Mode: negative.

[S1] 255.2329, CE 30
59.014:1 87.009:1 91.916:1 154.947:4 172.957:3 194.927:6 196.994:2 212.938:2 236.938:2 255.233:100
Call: The ion is C16H31O2-. tR 816 s.

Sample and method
Organism: Homo sapiens
Acquired on: Thermo Q Exactive Orbitrap
Study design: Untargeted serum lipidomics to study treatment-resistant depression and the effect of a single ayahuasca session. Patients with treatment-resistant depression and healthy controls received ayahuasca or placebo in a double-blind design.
Treatment: placebo
Material: blood serum
Clinical group: healthy control
Sample: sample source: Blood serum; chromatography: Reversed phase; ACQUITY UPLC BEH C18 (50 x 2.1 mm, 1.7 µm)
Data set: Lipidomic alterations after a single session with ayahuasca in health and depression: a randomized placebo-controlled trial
